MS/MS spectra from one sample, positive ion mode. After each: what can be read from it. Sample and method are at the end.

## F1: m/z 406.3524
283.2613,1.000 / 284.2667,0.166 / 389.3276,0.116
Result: Composition C22H48NO5+; not identified further. Some main peaks are unassigned, so the spectrum may be mixed. RT 459 s.

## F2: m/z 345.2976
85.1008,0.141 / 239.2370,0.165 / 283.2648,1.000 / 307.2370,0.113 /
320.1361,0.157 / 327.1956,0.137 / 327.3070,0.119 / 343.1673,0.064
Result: Best ion formula, uncertain: C20H41O4+. RT 461 s.
Candidates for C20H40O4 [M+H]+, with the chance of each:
0.46 2-(2-hydroxyethoxy)ethyl hexadecanoate, CCCCCCCCCCCCCCCC(=O)OCCOCCO
0.54 not listed
Assigned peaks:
m/z 85.1008 C6H13+
m/z 239.2370 C16H31O+
m/z 283.2648 C18H35O2+ loss of C2H6O2

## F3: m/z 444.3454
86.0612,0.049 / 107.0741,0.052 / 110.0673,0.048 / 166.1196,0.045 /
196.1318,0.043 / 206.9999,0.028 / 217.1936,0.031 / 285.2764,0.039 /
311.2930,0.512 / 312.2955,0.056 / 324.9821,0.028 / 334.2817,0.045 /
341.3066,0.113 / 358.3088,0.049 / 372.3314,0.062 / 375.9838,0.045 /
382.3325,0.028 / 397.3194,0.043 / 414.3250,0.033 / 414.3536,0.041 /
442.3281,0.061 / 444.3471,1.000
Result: Best ion formula, uncertain: C28H46NO3+. This scan alone may not settle the call. RT 469 s.
Assigned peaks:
m/z 86.0612 C4H8NO+
m/z 196.1318 C11H18NO2+
m/z 217.1936 C16H25+
m/z 285.2764 C18H37O2+
m/z 311.2930 C20H39O2+
m/z 341.3066 C21H41O3+
m/z 358.3088 C24H40NO+ loss of C4H6O2
m/z 444.3471 C28H46NO3+ precursor

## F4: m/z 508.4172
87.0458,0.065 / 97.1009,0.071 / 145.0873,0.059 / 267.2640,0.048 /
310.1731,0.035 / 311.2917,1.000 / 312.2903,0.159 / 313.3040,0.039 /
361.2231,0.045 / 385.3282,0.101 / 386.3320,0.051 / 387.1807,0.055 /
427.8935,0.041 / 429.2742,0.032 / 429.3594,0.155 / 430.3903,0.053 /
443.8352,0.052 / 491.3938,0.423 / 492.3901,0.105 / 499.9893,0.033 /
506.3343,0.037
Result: Best ion formula, uncertain: C27H58NO7+. This ion alone may not settle the call. Some main peaks are unassigned, so the spectrum may be mixed. RT 473 s.

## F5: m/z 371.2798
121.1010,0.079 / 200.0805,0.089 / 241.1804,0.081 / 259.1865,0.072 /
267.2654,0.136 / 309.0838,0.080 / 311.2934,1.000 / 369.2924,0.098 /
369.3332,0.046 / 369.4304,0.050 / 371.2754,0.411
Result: Candidate ion formulas, none certain: C21H39O5+, score 0.47. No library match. RT 494 s.

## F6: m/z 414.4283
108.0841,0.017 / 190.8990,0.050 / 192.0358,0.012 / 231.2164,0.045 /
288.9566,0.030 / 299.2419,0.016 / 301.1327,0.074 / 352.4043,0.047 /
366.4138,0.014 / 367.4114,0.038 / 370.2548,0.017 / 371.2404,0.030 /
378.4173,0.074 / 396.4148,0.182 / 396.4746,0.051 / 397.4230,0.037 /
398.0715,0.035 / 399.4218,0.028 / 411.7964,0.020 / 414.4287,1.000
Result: Best ion formula, uncertain: C26H56NO2+. This scan alone may not settle the call. RT 500 s.

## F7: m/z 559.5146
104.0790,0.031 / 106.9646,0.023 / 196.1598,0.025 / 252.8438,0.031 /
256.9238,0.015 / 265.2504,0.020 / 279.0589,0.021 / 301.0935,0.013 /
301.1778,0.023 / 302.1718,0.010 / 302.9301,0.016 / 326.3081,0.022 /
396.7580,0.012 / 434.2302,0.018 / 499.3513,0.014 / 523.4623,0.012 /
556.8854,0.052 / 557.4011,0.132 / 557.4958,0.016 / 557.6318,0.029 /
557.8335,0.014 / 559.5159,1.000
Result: Composition C34H68N2NaO2+; not identified further. This ion alone may not settle the call. RT 532 s.

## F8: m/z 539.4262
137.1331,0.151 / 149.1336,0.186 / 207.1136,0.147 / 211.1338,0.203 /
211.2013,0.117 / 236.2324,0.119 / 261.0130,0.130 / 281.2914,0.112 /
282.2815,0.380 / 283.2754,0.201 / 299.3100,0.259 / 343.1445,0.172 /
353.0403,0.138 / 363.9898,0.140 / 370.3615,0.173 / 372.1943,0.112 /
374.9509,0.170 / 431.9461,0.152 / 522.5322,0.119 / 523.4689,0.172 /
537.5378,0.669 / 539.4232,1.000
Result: Low-mass fragments fit 149.1336 C11H17+, 137.1331 C10H17+. No confident formula. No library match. RT 551 s.

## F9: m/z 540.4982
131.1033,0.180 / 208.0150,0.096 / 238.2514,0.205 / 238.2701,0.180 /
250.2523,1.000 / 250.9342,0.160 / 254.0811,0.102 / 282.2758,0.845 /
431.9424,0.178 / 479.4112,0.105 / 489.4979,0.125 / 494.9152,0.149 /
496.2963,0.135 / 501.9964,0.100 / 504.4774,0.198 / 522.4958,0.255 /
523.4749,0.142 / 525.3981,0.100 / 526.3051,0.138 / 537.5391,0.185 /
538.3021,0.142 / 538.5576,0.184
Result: Composition C33H66NO4+; not identified further. Some main peaks are unassigned, so the spectrum may be mixed. RT 555 s.

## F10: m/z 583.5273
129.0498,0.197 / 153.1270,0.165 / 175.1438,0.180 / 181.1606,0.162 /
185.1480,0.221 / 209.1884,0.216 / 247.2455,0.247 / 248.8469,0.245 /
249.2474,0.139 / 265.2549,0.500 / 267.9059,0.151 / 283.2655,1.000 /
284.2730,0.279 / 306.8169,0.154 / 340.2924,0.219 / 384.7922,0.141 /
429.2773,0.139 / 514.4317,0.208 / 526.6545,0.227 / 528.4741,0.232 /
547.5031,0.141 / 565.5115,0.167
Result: Composition C36H71O5+; not identified further. This scan alone may not settle the call. RT 565 s.

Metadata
Species: Homo sapiens
Mass spectrometer: maXis
Study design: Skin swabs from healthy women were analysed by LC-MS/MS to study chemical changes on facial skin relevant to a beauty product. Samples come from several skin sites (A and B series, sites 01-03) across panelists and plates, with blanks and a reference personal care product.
Material: facial skin swab
Method: C18 reverse phase, ESI positive, maXis
Extract: ethanol-water 1:1
Clinical group: healthy
Study: Shiseido skin samples
MassIVE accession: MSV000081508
